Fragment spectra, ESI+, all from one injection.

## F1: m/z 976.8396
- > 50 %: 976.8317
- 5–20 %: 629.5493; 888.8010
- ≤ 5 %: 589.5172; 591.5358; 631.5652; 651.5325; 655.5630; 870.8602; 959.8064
Composition C63H110NO6+; not identified further. Likely class: Glycerolipids. A better scan would help confirm this. Elutes at 10.6 min.
Annotated peaks: m/z 589.5172 C38H69O4+ | m/z 591.5358 C38H71O4+ | m/z 629.5493 C41H73O4+ | m/z 631.5652 C41H75O4+ | m/z 651.5325 C43H71O4+ | m/z 655.5630 C43H75O4+ | m/z 888.8010 C56H106NO6+ loss of C7H4 | m/z 959.8064 C63H107O6+ loss of NH3 | m/z 976.8317 precursor

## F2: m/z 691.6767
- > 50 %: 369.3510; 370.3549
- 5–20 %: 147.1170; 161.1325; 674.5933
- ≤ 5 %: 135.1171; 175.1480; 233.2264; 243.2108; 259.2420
Fragments with one fitting formula: 161.1325 C12H17+, 147.1170 C11H15+. Elutes at 10.6 min.

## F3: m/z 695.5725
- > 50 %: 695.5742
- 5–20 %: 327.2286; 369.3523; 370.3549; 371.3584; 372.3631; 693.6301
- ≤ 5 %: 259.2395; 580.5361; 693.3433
Tentative composition C47H76NaO2+. Elutes at 10.7 min.

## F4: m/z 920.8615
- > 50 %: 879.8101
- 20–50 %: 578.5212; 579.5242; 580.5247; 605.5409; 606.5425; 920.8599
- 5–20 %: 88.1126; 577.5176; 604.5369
Tentative composition C58H114NO6+. A better scan would help confirm this. Elutes at 10.7 min.

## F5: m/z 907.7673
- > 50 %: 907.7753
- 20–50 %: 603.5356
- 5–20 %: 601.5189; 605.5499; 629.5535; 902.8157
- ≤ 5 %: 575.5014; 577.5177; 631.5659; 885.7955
Tentative composition C57H104NaO6+. Likely class: Glycerolipids. Elutes at 10.7 min.
Annotated peaks: m/z 629.5535 C41H73O4+ | m/z 907.7753 precursor

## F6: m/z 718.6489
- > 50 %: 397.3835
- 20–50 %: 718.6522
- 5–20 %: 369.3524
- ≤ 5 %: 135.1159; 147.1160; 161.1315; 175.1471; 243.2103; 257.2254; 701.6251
[M+NH4]+ of C49H80O2; a weak lead is SE 29:1/20:4, CCC=CCC=CCC=CCC=CCCCCCCC(=O)OC1CCC2(C)C(=CCC3C2CCC2(C)C(C(C)CCC(CC)C(C)C)CCC32)C1 or something close to it. Likely class: Steroids and steroid derivatives. Elutes at 10.9 min.
Annotated peaks: m/z 369.3524 C27H45+ | m/z 397.3835 C29H49+ | m/z 718.6522 precursor
Candidates for C49H80O2 [M+NH4]+, with the chance of each: SE 29:1/20:4, CCC=CCC=CCC=CCC=CCCCCCCC(=O)OC1CCC2(C)C(=CCC3C2CCC2(C)C(C(C)CCC(CC)C(C)C)CCC32)C1: 0.62 | CCCCCC=CC=CC=CC=CCCCCCCCC(=O)OC1CCC2(C)C(=CCC3C2CCC2(C)C(C(C)CCC(C)C(C)C)CCC32)C1: 0.03 | other: 0.35

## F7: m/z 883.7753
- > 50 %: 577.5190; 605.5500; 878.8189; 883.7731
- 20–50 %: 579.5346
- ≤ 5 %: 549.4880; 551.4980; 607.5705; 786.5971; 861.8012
Composition C55H104NaO6+; not identified further. Likely class: Glycerolipids. Another ion of the same compound would help confirm this. Elutes at 10.9 min.

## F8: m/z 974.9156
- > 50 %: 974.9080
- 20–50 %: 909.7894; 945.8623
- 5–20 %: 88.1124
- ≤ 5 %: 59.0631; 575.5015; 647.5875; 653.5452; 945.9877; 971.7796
Tentative composition C62H120NO6+. A better scan would help confirm this. Elutes at 10.9 min.

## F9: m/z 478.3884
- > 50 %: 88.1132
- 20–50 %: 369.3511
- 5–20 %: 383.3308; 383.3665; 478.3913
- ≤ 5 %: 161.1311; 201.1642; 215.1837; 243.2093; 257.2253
Tentative composition C29H52NO4+. Elutes at 11.0 min.

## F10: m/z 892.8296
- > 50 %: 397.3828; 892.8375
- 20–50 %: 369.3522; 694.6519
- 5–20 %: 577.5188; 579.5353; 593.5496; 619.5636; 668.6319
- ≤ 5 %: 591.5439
Tentative composition C56H110NO6+. Elutes at 11.0 min.
Annotated peaks: m/z 369.3522 C27H45+ | m/z 397.3828 C29H49+ | m/z 577.5188 C37H69O4+ | m/z 579.5353 C37H71O4+ | m/z 593.5496 C38H73O4+ | m/z 619.5636 C40H75O4+ | m/z 892.8375 precursor

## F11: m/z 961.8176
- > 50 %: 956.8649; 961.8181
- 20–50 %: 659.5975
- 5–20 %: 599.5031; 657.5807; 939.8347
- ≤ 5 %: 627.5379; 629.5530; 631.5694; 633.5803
Tentative composition C61H110NaO6+. Some main peaks are unassigned, so the spectrum may be mixed. Elutes at 11.0 min.

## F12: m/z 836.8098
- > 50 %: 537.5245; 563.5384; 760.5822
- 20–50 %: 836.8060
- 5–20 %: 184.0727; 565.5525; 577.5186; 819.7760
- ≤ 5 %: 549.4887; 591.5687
Tentative composition C53H106NO5+. Elutes at 11.1 min.
Annotated peaks: m/z 184.0727 C9H12O4+• | m/z 537.5245 C35H69O3+ | m/z 563.5384 C37H71O3+ | m/z 565.5525 C37H73O3+ | m/z 591.5687 C39H75O3+ | m/z 819.7760 C53H103O5+ loss of NH3 | m/z 836.8060 precursor

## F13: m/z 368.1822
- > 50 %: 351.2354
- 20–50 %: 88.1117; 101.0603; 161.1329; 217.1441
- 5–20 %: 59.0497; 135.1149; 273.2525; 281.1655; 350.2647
Fragments with one fitting formula: 161.1329 C12H17+, 101.0603 C5H9O2+, 88.1117 C5H14N+, 59.0497 C3H7O+. Elutes at 11.1 min.

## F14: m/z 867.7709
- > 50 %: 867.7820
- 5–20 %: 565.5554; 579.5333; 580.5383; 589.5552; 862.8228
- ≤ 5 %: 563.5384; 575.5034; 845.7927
Tentative composition C53H103O8+. Elutes at 11.1 min.
Annotated peaks: m/z 563.5384 C37H71O3+ | m/z 565.5554 C37H73O3+ | m/z 579.5333 C37H71O4+ | m/z 589.5552 C39H73O3+

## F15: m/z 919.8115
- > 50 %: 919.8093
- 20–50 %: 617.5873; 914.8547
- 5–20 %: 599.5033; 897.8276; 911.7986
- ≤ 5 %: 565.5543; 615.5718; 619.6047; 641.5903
Composition C59H108NaO5+; not identified further. Another ion of the same compound would help confirm this. Elutes at 11.2 min.

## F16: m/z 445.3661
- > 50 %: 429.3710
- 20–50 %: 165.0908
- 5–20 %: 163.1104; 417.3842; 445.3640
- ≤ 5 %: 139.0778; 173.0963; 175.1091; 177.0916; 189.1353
Tentative composition C29H49O3+. A better scan would help confirm this. Elutes at 11.2 min.

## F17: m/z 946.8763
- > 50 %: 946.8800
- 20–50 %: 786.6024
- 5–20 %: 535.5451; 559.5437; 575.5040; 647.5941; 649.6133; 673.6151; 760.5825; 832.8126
Composition C60H116NO6+; not identified further. Likely class: Glycerolipids. Elutes at 11.3 min.
Annotated peaks: m/z 535.5451 C36H71O2+ | m/z 559.5437 C38H71O2+ | m/z 575.5040 C37H67O4+ | m/z 647.5941 C42H79O4+ | m/z 649.6133 C42H81O4+ | m/z 673.6151 C44H81O4+ | m/z 832.8126 C54H106NO4+ | m/z 946.8800 precursor

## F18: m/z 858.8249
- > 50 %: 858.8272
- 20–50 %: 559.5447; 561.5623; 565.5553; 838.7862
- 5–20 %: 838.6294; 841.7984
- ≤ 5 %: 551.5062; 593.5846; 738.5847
Tentative composition C56H108NO4+. Another ion of the same compound would help confirm this. Elutes at 11.3 min.
Annotated peaks: m/z 551.5062 C35H67O4+ | m/z 559.5447 C38H71O2+ | m/z 561.5623 C38H73O2+ | m/z 565.5553 C37H73O3+ | m/z 593.5846 C39H77O3+ | m/z 841.7984 C56H105O4+ loss of NH3 | m/z 858.8272 precursor

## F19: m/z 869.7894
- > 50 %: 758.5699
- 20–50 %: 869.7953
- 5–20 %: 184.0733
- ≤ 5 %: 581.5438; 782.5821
Composition C55H106NaO5+; not identified further. Another ion of the same compound would help confirm this. Some main peaks are unassigned, so the spectrum may be mixed. Elutes at 11.3 min.

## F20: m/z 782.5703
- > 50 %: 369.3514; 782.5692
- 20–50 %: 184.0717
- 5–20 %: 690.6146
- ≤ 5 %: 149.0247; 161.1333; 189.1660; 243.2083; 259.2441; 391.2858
Tentative composition C44H81NO8P+. Elutes at 11.4 min.
Annotated peaks: m/z 184.0717 C9H12O4+• | m/z 369.3514 C27H45+ | m/z 391.2858 C24H39O4+ | m/z 782.5692 precursor

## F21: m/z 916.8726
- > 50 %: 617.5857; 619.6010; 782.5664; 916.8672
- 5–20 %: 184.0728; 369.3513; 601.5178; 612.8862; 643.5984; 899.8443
Tentative composition C59H114NO5+. Elutes at 11.4 min.
Annotated peaks: m/z 369.3513 C27H45+ | m/z 617.5857 C41H77O3+ | m/z 619.6010 C41H79O3+ | m/z 643.5984 C43H79O3+ | m/z 899.8443 C59H111O5+ loss of NH3 | m/z 916.8672 precursor

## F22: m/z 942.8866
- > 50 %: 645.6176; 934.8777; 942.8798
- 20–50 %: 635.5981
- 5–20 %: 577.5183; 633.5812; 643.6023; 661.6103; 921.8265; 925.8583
Tentative composition C61H116NO5+. Elutes at 11.4 min.
Annotated peaks: m/z 577.5183 C37H69O4+ | m/z 633.5812 C41H77O4+ | m/z 635.5981 C41H79O4+ | m/z 643.6023 C43H79O3+ | m/z 645.6176 C43H81O3+ | m/z 661.6103 C43H81O4+ | m/z 925.8583 C61H113O5+ loss of NH3 | m/z 942.8798 precursor

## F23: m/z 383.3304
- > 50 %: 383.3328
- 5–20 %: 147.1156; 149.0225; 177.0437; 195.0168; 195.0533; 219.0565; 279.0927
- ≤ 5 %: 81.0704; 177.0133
Tentative composition C27H43O+. The call may need more than this one scan. Elutes at 11.4 min.

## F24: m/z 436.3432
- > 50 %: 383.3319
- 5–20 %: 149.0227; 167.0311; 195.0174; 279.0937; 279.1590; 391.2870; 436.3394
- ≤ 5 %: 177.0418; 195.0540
Composition C26H46NO4+; not identified further. A better scan would help confirm this. Some main peaks are unassigned, so the spectrum may be mixed. Elutes at 11.4 min.

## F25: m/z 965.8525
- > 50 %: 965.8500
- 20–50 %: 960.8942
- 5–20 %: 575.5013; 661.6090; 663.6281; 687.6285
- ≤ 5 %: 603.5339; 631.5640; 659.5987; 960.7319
Composition C61H114NaO6+; not identified further. Another ion of the same compound would help confirm this. Elutes at 11.4 min.

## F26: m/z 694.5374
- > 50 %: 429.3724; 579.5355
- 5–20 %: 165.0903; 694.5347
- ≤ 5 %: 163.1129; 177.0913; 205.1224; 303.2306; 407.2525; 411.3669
Tentative composition C37H77NO8P+. Likely class: Glycerophospholipids. A better scan would help confirm this. Elutes at 11.5 min.
Annotated peaks: m/z 165.0903 C10H13O2+ | m/z 694.5347 precursor

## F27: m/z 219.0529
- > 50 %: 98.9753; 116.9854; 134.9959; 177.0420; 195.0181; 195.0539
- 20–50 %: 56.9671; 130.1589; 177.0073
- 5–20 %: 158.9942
Neutral losses: C2H2O to 177.0420. Elutes at 11.6 min.

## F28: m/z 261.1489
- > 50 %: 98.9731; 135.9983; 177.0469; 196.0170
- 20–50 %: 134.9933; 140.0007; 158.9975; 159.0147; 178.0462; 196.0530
Composition C16H21O3+; not identified further. Another ion of the same compound would help confirm this. Some main peaks are unassigned, so the spectrum may be mixed. Elutes at 11.7 min.

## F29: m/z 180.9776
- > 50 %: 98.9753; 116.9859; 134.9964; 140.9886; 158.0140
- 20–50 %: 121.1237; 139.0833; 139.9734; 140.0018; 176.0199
Unassigned. Elutes at 11.8 min.

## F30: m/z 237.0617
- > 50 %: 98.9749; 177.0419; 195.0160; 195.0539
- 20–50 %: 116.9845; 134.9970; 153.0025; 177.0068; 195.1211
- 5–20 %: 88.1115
Likely metal adduct ion. Elutes at 11.8 min.

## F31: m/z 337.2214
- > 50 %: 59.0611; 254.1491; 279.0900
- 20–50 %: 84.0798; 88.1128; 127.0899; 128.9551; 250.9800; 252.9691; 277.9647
Fragments with one fitting formula: 88.1128 C5H14N+, 84.0798 C5H10N+, 59.0611 C2H7N2+. Commonly read as 84.0798 (lysine or pipecolate immonium), though other structures fit. Elutes at 12.5 min.

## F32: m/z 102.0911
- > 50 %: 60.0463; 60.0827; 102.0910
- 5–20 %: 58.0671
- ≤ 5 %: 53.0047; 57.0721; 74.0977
Tentative composition C5H12NO+. Elutes at 13.4 min.

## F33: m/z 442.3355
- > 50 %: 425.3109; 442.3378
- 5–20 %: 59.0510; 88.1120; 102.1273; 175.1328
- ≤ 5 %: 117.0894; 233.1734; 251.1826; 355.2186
Likely PPG (7), CC(O)COC(C)COC(C)COC(C)COC(C)COC(C)COC(C)CO or a close isomer (C21H44O8, [M+NH4]+). Elutes at 14.3 min.
Annotated peaks: m/z 175.1328 C9H19O3+ | m/z 233.1734 C12H25O4+ | m/z 425.3109 C21H45O8+ loss of NH3 | m/z 442.3378 precursor
Candidates for C21H44O8 [M+NH4]+, with the chance of each: PPG (7), CC(O)COC(C)COC(C)COC(C)COC(C)COC(C)COC(C)CO: 0.20 | CC(O)COCC(C)OCC(C)OCC(C)OCC(C)OCC(C)OCC(C)O: 0.07 | OCCCOCCCOCCCOCCCOCCCOCCCOCCCO: 0.06 | other: 0.67

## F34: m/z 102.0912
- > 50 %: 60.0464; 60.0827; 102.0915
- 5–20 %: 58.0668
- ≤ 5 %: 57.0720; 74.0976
Tentative composition C5H12NO+. Elutes at 14.9 min.

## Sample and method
Organism or sample type: Mus musculus
Time: 10 months
Material: plasma
Treatment: maternal Mediterranean high-fat diet, no BPA
Title: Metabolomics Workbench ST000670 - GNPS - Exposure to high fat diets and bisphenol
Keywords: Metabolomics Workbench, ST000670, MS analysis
